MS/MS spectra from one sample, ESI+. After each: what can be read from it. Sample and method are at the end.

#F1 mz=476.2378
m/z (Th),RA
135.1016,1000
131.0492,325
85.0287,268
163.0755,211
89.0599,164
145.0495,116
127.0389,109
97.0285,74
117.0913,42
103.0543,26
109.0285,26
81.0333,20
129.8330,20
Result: Low-mass fragments fit 135.1016 C6H15O3+, 127.0389 C6H7O3+, 97.0285 C5H5O2+, 89.0599 C4H9O2+, 85.0287 C4H5O2+. Possible markers: 89.0599 (polyethylene glycol unit). Ranked ion formulas (unconfirmed): C22H35N3NaO7+ (97% of fragment height). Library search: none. Observed at 0.6 min.

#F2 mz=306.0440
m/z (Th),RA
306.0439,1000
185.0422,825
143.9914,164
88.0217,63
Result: [M+Na]+ of C9H17NO5S2, probably CN(C)C(=S)SC1OC(CO)C(O)C(O)C1O. Observed at 0.7 min.
Peak formulas, by exact mass: 306.0439 = C9H17NNaO5S2+ (precursor); 143.9914 = C3H7NNaS2+; 88.0217 = C3H6NS+
Chance of each structure for C9H17NO5S2 [M+Na]+: CN(C)C(=S)SC1OC(CO)C(O)C(O)C1O 0.75; other 0.25

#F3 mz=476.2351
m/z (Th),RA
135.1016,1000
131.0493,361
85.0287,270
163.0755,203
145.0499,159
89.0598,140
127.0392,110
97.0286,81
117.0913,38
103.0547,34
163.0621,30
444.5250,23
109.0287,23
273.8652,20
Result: Low-mass fragments fit 135.1016 C6H15O3+, 127.0392 C6H7O3+, 97.0286 C5H5O2+, 89.0598 C4H9O2+, 85.0287 C4H5O2+. No confident formula. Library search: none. Observed at 0.7 min.

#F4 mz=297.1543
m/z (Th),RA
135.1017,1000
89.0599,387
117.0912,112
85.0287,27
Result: Ion formula probably C12H25O8+. Observed at 0.7 min.
Peak formulas, by exact mass: 135.1017 = C6H15O3+; 117.0912 = C6H13O2+; 89.0599 = C4H9O2+

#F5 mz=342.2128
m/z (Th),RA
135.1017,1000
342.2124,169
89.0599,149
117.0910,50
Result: Ranked ion formulas (unconfirmed): C14H32NO8+ (83% of fragment height). If right, neutral C14H28O8, [M+NH4]+. Assuming C14H32NO8+: fragment formulas: 135.1017 C6H15O3+, 117.0910 C6H13O2+, 89.0599 C4H9O2+. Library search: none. Observed at 0.7 min.

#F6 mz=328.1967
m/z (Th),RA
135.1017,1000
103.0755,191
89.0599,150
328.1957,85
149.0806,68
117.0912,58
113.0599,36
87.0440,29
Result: Ion formula probably C13H30NO8+. The call may need more than this one scan. Observed at 0.7 min.
Peak formulas, by exact mass: 328.1957 = C13H30NO8+ (precursor); 149.0806 = C6H13O4+; 135.1017 = C6H15O3+; 117.0912 = C6H13O2+; 103.0755 = C5H11O2+; 89.0599 = C4H9O2+

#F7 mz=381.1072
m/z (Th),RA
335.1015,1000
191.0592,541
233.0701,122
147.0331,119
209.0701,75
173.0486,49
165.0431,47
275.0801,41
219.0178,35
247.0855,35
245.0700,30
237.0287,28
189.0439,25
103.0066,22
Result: Likely metal adduct ion. Observed at 0.7 min.

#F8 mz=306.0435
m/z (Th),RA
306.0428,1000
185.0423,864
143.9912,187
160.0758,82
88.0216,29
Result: [M+Na]+ of C9H17NO5S2, probably CN(C)C(=S)SC1OC(CO)C(O)C(O)C1O. Observed at 0.7 min.
Peak formulas, by exact mass: 306.0428 = C9H17NNaO5S2+ (precursor); 143.9912 = C3H7NNaS2+
Chance of each structure for C9H17NO5S2 [M+Na]+: CN(C)C(=S)SC1OC(CO)C(O)C(O)C1O 0.75; other 0.25

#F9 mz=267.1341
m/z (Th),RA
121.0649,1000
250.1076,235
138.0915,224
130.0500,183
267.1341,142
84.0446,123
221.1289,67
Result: [M+H]+ of C13H18N2O4, probably gamma-glutamyltyramine, NC(CCC(=O)NCCc1ccc(O)cc1)C(=O)O. Class: Carboxylic acids and derivatives. Observed at 0.7 min.
Peak formulas, by exact mass: 267.1341 = C13H19N2O4+ (precursor); 250.1076 = C13H16NO4+ loss of NH3; 221.1289 = C12H17N2O2+ loss of CH2O2; 138.0915 = C8H12NO+; 130.0500 = C5H8NO3+; 121.0649 = C8H9O+; 84.0446 = C4H6NO+
Chance of each structure for C13H18N2O4 [M+H]+: gamma-glutamyltyramine, NC(CCC(=O)NCCc1ccc(O)cc1)C(=O)O 0.72; NC(=O)CCC(NCCc1ccc(O)cc1)C(=O)O 0.03; other 0.25

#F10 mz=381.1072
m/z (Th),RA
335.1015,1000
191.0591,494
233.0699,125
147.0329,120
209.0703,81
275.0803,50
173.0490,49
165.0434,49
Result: Likely metal adduct ion. Observed at 0.8 min.

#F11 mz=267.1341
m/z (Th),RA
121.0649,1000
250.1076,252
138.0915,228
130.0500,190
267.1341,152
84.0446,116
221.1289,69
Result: [M+H]+ of C13H18N2O4, probably gamma-glutamyltyramine, NC(CCC(=O)NCCc1ccc(O)cc1)C(=O)O. Class: Carboxylic acids and derivatives. Observed at 0.8 min.
Peak formulas, by exact mass: 267.1341 = C13H19N2O4+ (precursor); 250.1076 = C13H16NO4+ loss of NH3; 221.1289 = C12H17N2O2+ loss of CH2O2; 138.0915 = C8H12NO+; 130.0500 = C5H8NO3+; 121.0649 = C8H9O+; 84.0446 = C4H6NO+
Chance of each structure for C13H18N2O4 [M+H]+: gamma-glutamyltyramine, NC(CCC(=O)NCCc1ccc(O)cc1)C(=O)O 0.72; NC(=O)CCC(NCCc1ccc(O)cc1)C(=O)O 0.03; other 0.25

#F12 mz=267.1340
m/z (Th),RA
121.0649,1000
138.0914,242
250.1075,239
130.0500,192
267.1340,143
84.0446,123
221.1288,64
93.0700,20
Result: [M+H]+ of C13H18N2O4, probably gamma-glutamyltyramine, NC(CCC(=O)NCCc1ccc(O)cc1)C(=O)O. Class: Carboxylic acids and derivatives. Observed at 0.9 min.
Peak formulas, by exact mass: 267.1340 = C13H19N2O4+ (precursor); 250.1075 = C13H16NO4+ loss of NH3; 221.1288 = C12H17N2O2+ loss of CH2O2; 138.0914 = C8H12NO+; 130.0500 = C5H8NO3+; 121.0649 = C8H9O+; 84.0446 = C4H6NO+
Chance of each structure for C13H18N2O4 [M+H]+: gamma-glutamyltyramine, NC(CCC(=O)NCCc1ccc(O)cc1)C(=O)O 0.72; NC(=O)CCC(NCCc1ccc(O)cc1)C(=O)O 0.03; other 0.25

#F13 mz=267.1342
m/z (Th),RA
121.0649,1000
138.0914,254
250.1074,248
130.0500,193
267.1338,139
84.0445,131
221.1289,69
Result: [M+H]+ of C13H18N2O4, probably gamma-glutamyltyramine, NC(CCC(=O)NCCc1ccc(O)cc1)C(=O)O. Class: Carboxylic acids and derivatives. Observed at 1.0 min.
Peak formulas, by exact mass: 267.1338 = C13H19N2O4+ (precursor); 250.1074 = C13H16NO4+ loss of NH3; 221.1289 = C12H17N2O2+ loss of CH2O2; 138.0914 = C8H12NO+; 130.0500 = C5H8NO3+; 121.0649 = C8H9O+; 84.0445 = C4H6NO+
Chance of each structure for C13H18N2O4 [M+H]+: gamma-glutamyltyramine, NC(CCC(=O)NCCc1ccc(O)cc1)C(=O)O 0.72; NC(=O)CCC(NCCc1ccc(O)cc1)C(=O)O 0.03; other 0.25

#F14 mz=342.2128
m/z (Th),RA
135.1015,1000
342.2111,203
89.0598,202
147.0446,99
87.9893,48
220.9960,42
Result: Ranked ion formulas (unconfirmed): C14H32NO8+ (81% of fragment height). If right, neutral C14H28O8, [M+NH4]+. Assuming C14H32NO8+: main product ions: 147.0446 C9H7O2+, 135.1015 C6H15O3+, 89.0598 C4H9O2+. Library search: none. Observed at 1.1 min.

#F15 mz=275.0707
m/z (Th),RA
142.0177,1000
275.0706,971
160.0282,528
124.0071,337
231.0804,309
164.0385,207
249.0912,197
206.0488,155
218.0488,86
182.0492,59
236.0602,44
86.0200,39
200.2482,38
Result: Reads as calcium adduct ion (CaC12H15N2O3+). Observed at 1.2 min.

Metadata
Sample origin: Cucumis melo
Acquired on: Q Exactive
Preparation in this study: Root extracts from bacterized melon seeds after 5 days, analysed by LC-MS/MS on a Q Exactive.
Study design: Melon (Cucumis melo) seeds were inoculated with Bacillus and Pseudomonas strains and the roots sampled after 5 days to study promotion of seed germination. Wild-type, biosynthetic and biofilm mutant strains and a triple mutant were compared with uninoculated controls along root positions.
Material: seed root
Treatment: uninoculated control
Time: 5 days
Setting: root position: extremo
Dataset: Bacterized roots 3
